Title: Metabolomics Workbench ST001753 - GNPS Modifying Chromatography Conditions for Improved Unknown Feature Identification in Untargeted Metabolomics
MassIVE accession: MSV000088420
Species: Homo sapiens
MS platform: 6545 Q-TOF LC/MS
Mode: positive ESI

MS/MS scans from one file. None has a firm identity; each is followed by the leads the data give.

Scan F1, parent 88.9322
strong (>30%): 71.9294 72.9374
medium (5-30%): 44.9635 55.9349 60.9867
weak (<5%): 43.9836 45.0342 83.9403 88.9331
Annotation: Reads as inorganic or metal-containing ion.

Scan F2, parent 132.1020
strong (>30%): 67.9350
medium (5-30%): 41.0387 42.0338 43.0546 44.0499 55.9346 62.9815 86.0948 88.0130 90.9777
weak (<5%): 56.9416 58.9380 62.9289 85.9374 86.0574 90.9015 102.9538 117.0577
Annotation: Ion formula probably C6H14NO2+. The call may need more than this one scan. Some main peaks are unassigned, so the spectrum may be mixed.

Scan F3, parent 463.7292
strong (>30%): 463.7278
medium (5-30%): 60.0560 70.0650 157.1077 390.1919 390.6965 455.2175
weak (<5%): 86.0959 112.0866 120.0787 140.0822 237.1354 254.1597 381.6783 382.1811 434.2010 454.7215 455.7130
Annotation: By mass alone: 157.1077 C6H13N4O+, 112.0866 C5H10N3+, 86.0959 C5H12N+, 70.0650 C4H8N+. Possible markers: 86.0959 (leucine or isoleucine immonium), 70.0650 (proline immonium).

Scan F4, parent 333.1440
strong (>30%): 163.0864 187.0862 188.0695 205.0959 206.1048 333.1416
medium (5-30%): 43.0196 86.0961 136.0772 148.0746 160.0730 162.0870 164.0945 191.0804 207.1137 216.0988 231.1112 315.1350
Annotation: Probably not a sample metabolite as such: calcium adduct ion, CaC11H25N4O5+.

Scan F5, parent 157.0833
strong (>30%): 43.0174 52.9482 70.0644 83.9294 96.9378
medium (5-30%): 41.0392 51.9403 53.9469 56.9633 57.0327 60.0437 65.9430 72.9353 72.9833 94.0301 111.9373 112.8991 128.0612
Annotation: By mass alone: 57.0327 C3H5O+.

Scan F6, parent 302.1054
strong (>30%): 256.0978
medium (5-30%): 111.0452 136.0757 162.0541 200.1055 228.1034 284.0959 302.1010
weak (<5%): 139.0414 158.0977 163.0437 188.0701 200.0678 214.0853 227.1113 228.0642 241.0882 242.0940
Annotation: Precursor loses C2H2O3 to 228.1034. By mass alone: 136.0757 C8H10NO+.

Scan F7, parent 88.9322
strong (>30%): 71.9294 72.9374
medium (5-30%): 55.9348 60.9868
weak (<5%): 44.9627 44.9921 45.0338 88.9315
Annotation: Reads as inorganic or metal-containing ion.

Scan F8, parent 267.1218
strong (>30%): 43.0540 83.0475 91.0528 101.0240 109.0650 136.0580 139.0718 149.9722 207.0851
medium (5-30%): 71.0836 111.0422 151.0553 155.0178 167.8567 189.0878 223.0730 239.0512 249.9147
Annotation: By mass alone: 109.0650 C7H9O+, 43.0540 C3H7+.

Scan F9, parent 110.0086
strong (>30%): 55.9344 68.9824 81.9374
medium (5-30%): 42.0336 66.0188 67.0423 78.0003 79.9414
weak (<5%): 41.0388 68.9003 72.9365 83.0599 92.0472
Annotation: Reads as inorganic or metal-containing ion.

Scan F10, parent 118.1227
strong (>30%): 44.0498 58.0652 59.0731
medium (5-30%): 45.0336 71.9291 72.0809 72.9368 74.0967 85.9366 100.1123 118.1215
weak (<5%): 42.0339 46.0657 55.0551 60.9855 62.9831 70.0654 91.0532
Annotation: Likely N,N-Diethylethanolamine, CCN(CC)CCO (C6H15NO, [M+H]+). Class: Organonitrogen compounds.
Peak formulas, by exact mass: 42.0339 = C2H4N+; 44.0498 = C2H6N+; 45.0336 = C2H5O+; 58.0652 = C3H8N+; 72.0809 = C4H10N+; 74.0967 = C4H12N+; 100.1123 = C6H14N+; 118.1215 = precursor
Chance of each structure for C6H15NO [M+H]+: N,N-Diethylethanolamine, CCN(CC)CCO, p=79%; other, p=21%

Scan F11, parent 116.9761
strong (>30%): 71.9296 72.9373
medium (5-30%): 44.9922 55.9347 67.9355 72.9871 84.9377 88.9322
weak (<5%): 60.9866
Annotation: Reads as inorganic or metal-containing ion.

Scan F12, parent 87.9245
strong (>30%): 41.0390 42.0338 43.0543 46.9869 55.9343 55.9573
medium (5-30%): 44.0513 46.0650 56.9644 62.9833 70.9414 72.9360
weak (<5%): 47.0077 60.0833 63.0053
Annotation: Not annotated.

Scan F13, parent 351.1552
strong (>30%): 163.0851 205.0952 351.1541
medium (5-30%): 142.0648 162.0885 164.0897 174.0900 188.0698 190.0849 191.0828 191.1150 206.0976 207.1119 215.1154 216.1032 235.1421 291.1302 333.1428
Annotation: Precursor loses H2O to 333.1428. By mass alone: 142.0648 C10H8N+.

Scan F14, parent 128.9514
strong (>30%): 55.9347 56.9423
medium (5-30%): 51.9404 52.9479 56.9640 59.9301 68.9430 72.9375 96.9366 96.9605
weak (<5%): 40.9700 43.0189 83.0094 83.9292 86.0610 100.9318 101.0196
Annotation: Reads as inorganic or metal-containing ion.

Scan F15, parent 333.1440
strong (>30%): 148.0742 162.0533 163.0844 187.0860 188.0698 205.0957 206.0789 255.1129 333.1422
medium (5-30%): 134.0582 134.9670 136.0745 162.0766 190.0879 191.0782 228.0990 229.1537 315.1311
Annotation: Ion formula probably C17H21N2O5+.
Peak formulas, by exact mass: 136.0745 = C8H10NO+; 162.0766 = C6H12NO4+; 187.0860 = C11H11N2O+; 188.0698 = C11H10NO2+; 205.0957 = C11H13N2O2+; 228.0990 = C11H16O5+•; 255.1129 = C15H15N2O2+; 333.1422 = precursor
Chance of each structure for C17H20N2O5 [M+H]+: Boc-Trp(For)-OH, CC(C)(C)OC(=O)NC(Cc1cn(C=O)c2ccccc12)C(=O)O, p=15%; other, p=85%
